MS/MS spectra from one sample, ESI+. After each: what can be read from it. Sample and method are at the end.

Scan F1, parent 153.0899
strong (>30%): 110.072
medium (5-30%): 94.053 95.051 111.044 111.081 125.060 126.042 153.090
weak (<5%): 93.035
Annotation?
Likely formula C9H12O2 ([M+H]+, ion C9H13O2+). Elutes at 0.5 min.

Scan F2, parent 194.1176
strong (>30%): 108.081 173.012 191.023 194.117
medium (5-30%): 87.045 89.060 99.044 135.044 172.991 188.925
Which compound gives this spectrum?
Ion formula C11H16NO2+; adduct and structure open. A better scan would help confirm this. Elutes at 0.5 min.

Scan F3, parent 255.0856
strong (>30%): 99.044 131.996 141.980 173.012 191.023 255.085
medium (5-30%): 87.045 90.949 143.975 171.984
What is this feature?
Fragments with one fitting formula: 99.044 C5H7O2+, 87.045 C4H7O2+. Tentative formulas, best first: C6H16N4O5P+ (score 0.23, explains 43%). Elutes at 0.5 min.

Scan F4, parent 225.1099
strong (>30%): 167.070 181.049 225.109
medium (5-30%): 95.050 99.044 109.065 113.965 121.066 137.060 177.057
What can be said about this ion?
Fragments with one fitting formula: 99.044 C5H7O2+. Elutes at 0.6 min.

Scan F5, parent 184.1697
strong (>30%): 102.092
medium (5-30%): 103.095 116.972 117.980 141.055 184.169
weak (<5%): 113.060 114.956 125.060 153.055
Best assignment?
Likely formula C11H21NO ([M+H]+, ion C11H22NO+). (p = 0.75). Elutes at 0.6 min.
Peak assignments: 102.092 C5H12NO+ (loss of C6H10); 184.169 C11H22NO+ precursor

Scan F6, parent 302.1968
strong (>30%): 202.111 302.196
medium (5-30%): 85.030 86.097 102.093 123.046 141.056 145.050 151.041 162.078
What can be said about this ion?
Ion formula C15H28NO5+; adduct and structure open. A better scan would help confirm this. Elutes at 0.6 min.

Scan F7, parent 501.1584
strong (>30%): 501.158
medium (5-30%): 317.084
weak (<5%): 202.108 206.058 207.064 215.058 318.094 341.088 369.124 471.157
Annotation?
Tentatively COc1cc(OC)c(OC2OC(COC3OCC(O)(CO)C3O)C(O)C(O)C2O)c(OC)c1 or a related isomer (C20H30O13, [M+Na]+). Class: Organooxygen compounds. (p = 0.50). Elutes at 0.6 min.
Peak assignments: 206.058 C11H10O4+•; 317.084 C11H18NaO9+; 341.088 C15H17O9+; 501.158 C20H30NaO13+ precursor

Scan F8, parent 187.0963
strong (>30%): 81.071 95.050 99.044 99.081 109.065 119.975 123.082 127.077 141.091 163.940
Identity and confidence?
Losses from the precursor: CH2O2 to 141.091. Fragments with one fitting formula: 141.091 C8H13O2+, 109.065 C7H9O+, 99.081 C6H11O+, 99.044 C5H7O2+, 95.050 C6H7O+, 81.071 C6H9+. Elutes at 0.6 min.

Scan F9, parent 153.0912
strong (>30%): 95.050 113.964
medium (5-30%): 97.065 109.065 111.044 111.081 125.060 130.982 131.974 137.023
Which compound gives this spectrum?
Likely formula C9H12O2 ([M+H]+, ion C9H13O2+). (p = 0.70). Elutes at 0.7 min.
Peak assignments: 95.050 C6H7O+ (loss of C3H6O); 97.065 C6H9O+ (loss of C3H4O); 109.065 C7H9O+ (loss of C2H4O); 111.044 C6H7O2+ (loss of C3H6); 111.081 C7H11O+ (loss of C2H2O); 125.060 C7H9O2+ (loss of C2H4)

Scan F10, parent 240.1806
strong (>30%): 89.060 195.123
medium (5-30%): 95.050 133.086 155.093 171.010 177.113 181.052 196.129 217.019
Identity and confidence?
Tentatively 3,6,9,12-Tetraoxatetradecan-1-ol, CCOCCOCCOCCOCCO (C10H22O5, [M+NH4]+). (p = 0.70). Elutes at 0.7 min.
Peak assignments: 89.060 C4H9O2+; 95.050 C6H7O+; 177.113 C8H17O4+ (loss of C2H9NO); 195.123 C8H19O5+ (loss of C2H7N)
Candidates for C10H22O5 [M+NH4]+, with the chance of each: 3,6,9,12-Tetraoxatetradecan-1-ol, CCOCCOCCOCCOCCO, p=0.70; other, p=0.30

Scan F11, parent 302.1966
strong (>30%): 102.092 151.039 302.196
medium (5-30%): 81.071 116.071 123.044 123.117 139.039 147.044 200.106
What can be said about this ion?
[M+H]+ of C15H27NO5, probably CC1(C)CC(OC(=O)CCC(=O)O)CC(C)(C)N1CCO. (p = 0.70). Elutes at 0.7 min.
Peak assignments: 81.071 C6H9+; 102.092 C5H12NO+; 116.071 C5H10NO2+; 123.044 C7H7O2+; 123.117 C9H15+; 139.039 C7H7O3+; 147.044 C9H7O2+; 151.039 C8H7O3+; 302.196 C15H28NO5+ precursor
Candidates for C15H27NO5 [M+H]+, with the chance of each: CC1(C)CC(OC(=O)CCC(=O)O)CC(C)(C)N1CCO, p=0.70; other, p=0.30

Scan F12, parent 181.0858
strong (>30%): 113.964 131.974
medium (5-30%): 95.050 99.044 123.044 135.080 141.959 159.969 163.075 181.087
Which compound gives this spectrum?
Ion formula probably C10H13O3+. Elutes at 0.7 min.

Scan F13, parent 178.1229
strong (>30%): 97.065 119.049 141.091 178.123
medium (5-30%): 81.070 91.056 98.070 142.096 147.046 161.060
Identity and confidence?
Ion formula probably C11H16NO+. Elutes at 0.7 min.

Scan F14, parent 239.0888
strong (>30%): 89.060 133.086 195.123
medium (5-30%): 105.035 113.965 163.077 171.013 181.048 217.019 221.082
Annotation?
Fragments with one fitting formula: 133.086 C6H13O3+, 89.060 C4H9O2+. Often a marker: 133.086 (polyethylene glycol unit), 89.060 (polyethylene glycol unit); isomers are possible. Elutes at 0.7 min.

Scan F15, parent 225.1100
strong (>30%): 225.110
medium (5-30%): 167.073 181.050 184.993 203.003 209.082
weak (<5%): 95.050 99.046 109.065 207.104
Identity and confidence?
Ion formula probably C10H18NaO4+. A better scan would help confirm this. Elutes at 0.7 min.

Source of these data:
Organism listed for the study: Bike
Acquired on: Q Exactive
Study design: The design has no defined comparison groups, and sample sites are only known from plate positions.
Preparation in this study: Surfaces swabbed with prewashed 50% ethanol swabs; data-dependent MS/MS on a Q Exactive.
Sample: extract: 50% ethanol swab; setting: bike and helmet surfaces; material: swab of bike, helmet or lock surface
Project: Wide MS Course Human Habitat Group 1
